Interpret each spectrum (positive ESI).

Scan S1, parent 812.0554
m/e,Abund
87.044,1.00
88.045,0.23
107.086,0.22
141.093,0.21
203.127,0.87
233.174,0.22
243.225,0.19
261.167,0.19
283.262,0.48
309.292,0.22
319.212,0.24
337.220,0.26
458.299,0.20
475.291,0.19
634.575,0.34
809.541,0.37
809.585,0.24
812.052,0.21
Low-mass fragments fit 107.086 C8H11+, 87.044 C4H7O2+. No confident formula. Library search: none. Elutes at 8.8 min.

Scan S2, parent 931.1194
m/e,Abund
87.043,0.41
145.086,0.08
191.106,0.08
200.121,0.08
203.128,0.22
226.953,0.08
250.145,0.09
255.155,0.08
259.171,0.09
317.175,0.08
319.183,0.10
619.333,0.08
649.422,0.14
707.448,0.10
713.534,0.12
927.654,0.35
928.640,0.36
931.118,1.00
Low-mass fragments fit 145.086 C7H13O3+, 87.043 C4H7O2+. No confident formula. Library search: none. Elutes at 9.3 min.

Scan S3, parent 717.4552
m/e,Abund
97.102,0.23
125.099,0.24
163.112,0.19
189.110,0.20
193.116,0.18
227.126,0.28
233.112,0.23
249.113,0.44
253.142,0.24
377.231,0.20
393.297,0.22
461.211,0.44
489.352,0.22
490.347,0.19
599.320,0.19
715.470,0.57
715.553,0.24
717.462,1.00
Low-mass fragments fit 97.102 C7H13+. No confident formula. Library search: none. Elutes at 8.2 min.

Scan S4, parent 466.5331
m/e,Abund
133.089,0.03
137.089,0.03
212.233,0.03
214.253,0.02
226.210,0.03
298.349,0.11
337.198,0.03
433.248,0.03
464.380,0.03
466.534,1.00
Best ion formula, uncertain: C32H68N+. Elutes at 9.2 min.

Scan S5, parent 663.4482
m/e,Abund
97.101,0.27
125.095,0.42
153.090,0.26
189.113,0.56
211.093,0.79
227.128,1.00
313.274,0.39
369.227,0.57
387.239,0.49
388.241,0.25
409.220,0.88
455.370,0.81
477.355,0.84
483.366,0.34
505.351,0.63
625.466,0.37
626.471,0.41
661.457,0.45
Low-mass fragments fit 97.101 C7H13+. No confident formula. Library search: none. Elutes at 8.2 min.

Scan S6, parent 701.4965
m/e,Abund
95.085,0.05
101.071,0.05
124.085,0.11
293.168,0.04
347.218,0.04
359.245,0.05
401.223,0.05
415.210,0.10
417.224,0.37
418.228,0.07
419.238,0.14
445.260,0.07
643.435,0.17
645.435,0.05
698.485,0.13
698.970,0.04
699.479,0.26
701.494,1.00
Neutral losses: C4H8 to 645.435. Low-mass fragments fit 101.071 C4H9N2O+, 95.085 C7H11+. No confident formula. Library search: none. Elutes at 9.0 min.

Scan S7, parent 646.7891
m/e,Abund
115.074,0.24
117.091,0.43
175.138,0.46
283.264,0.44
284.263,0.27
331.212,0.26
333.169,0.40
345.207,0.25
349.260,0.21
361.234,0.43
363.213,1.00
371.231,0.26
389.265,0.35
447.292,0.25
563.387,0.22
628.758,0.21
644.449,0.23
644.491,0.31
Low-mass fragments fit 117.091 C6H13O2+. No confident formula. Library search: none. Elutes at 9.3 min.

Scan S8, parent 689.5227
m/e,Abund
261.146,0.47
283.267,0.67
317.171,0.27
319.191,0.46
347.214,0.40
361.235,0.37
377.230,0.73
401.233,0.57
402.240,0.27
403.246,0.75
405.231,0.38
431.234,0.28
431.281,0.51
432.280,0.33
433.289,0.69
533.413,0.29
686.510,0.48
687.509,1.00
Best ion formula, uncertain: C37H74N2O7P+. Elutes at 9.2 min.

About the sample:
Organism: Homo sapiens
Mass spectrometer: maXis
Treatment: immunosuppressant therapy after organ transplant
Clinical group: transplant recipients, chronic illness
Method: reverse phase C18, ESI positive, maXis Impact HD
Material: face skin swab
Side: Left
Extract: methanol 100%
Time: lab visit
Dataset: ImmunosuppressantStudy Skin mzXML PUBLIC
